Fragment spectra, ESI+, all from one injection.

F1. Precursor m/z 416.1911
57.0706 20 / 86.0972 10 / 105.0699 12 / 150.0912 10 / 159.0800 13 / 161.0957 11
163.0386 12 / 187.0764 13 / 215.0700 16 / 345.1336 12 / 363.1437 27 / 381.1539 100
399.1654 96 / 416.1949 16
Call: Tentative composition C19H30NO9+. Confidence 0.87. Collision energy 27.5.
Peak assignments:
- 416.1949 = precursor
- 399.1654 = C19H27O9+ (NH3 lost)
- 381.1539 = C19H25O8+ (H2O + NH3 lost)
- 363.1437 = C19H23O7+ (2 H2O + NH3 lost)
- 345.1336 = C19H21O6+ (H9NO3 lost)
- 215.0700 = C13H11O3+
- 187.0764 = C12H11O2+
- 163.0386 = C9H7O3+
- 161.0957 = C11H13O+
- 159.0800 = C11H11O+
- 150.0912 = C9H12NO+
- 105.0699 = C8H9+
- 57.0706 = C4H9+

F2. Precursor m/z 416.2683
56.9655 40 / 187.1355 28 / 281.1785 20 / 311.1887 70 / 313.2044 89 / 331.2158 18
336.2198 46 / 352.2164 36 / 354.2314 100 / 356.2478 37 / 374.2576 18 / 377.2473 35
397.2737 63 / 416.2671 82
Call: Mass differences fit C2H2O to 374.2576, C2H4O2 to 356.2478. Collision energy 27.5.

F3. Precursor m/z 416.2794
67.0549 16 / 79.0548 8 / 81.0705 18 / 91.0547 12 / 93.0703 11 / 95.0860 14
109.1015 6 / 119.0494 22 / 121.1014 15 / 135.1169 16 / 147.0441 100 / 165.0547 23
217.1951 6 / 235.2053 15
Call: Likely formula C25H34O4 ([M+NH4]+, ion C25H38NO4+). Confidence 0.87. Collision energy 27.5.
Peak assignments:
- 235.2053 = C16H27O+ (C9H11NO3 lost)
- 217.1951 = C16H25+ (C9H13NO4 lost)
- 165.0547 = C9H9O3+
- 147.0441 = C9H7O2+
- 135.1169 = C10H15+
- 121.1014 = C9H13+
- 119.0494 = C8H7O+
- 109.1015 = C8H13+
- 95.0860 = C7H11+
- 93.0703 = C7H9+
- 91.0547 = C7H7+
- 81.0705 = C6H9+
- 79.0548 = C6H7+
- 67.0549 = C5H7+

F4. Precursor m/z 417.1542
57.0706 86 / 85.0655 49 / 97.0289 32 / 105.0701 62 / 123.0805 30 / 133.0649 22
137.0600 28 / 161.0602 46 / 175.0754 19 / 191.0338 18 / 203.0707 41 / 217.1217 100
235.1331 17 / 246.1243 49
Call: Tentative composition C22H25O8+. Confidence 0.72. Collision energy 27.5.
Peak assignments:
- 235.1331 = C14H19O3+ (C8H6O5 lost)
- 217.1217 = C14H17O2+
- 203.0707 = C12H11O3+
- 191.0338 = C10H7O4+
- 175.0754 = C11H11O2+
- 161.0602 = C10H9O2+
- 137.0600 = C8H9O2+
- 133.0649 = C9H9O+
- 123.0805 = C8H11O+
- 105.0701 = C8H9+
- 97.0289 = C5H5O2+
- 85.0655 = C5H9O+
- 57.0706 = C4H9+
Ranked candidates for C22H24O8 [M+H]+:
- C=C(C)C1Cc2oc(cc2C=O)C2OC2(C)CC2OC(=O)C3(OC23)C(OC(C)=O)C1 10%
- other 90%

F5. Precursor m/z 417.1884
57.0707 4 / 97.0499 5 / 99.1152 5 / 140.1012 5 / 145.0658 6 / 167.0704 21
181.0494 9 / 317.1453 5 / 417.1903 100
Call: Tentative composition C21H30NaO7+. Confidence 0.74. Collision energy 27.5.
Peak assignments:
- 417.1903 = precursor
- 181.0494 = C9H9O4+
- 167.0704 = C9H11O3+
- 145.0658 = C10H9O+
- 57.0707 = C4H9+

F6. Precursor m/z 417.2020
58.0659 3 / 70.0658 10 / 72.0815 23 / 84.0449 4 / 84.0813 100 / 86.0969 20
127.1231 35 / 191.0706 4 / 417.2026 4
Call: Tentative composition C22H29N2O6+. Confidence 0.62. Collision energy 27.5.
Peak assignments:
- 417.2026 = precursor
- 127.1231 = C7H15N2+
- 86.0969 = C5H12N+
- 84.0813 = C5H10N+
- 72.0815 = C4H10N+
- 70.0658 = C4H8N+

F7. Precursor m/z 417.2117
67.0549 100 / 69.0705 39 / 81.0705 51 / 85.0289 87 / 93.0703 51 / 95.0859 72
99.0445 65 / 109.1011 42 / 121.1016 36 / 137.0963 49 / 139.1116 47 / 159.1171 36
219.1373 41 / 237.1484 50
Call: Likely formula C20H32O9 ([M+H]+, ion C20H33O9+). Confidence 0.79. Collision energy 27.5.
Peak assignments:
- 237.1484 = C14H21O3+ (C6H12O6 lost)
- 219.1373 = C14H19O2+ (C6H14O7 lost)
- 159.1171 = C12H15+
- 139.1116 = C9H15O+
- 137.0963 = C9H13O+
- 121.1016 = C9H13+
- 109.1011 = C8H13+
- 99.0445 = C5H7O2+
- 95.0859 = C7H11+
- 93.0703 = C7H9+
- 85.0289 = C4H5O2+
- 81.0705 = C6H9+
- 69.0705 = C5H9+
- 67.0549 = C5H7+

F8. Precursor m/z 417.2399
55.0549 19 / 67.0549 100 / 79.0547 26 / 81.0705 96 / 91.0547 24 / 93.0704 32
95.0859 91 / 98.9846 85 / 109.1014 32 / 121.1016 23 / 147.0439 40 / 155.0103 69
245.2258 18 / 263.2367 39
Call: Tentative composition C21H38O6P+. Confidence 0.64. Collision energy 27.5.
Peak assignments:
- 263.2367 = C18H31O+ (C3H7O5P lost)
- 245.2258 = C18H29+ (C3H9O6P lost)
- 155.0103 = C3H8O5P+
- 147.0439 = C9H7O2+
- 121.1016 = C9H13+
- 109.1014 = C8H13+
- 98.9846 = H4O4P+
- 95.0859 = C7H11+
- 93.0704 = C7H9+
- 91.0547 = C7H7+
- 81.0705 = C6H9+
- 79.0547 = C6H7+
- 67.0549 = C5H7+
- 55.0549 = C4H7+
Ranked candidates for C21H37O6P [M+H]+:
- CPA(18:2(9Z,12Z)/0:0), CCCCCC=CCC=CCCCCCCCC(=O)OCC1COP(=O)(O)O1 43%
- other 57%

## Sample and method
Organism listed for the study: Ginkgo biloba
MS platform: Q Exactive
Project: Reference metabolome of Ginkgo biloba, several tissues, redundant spectra removed
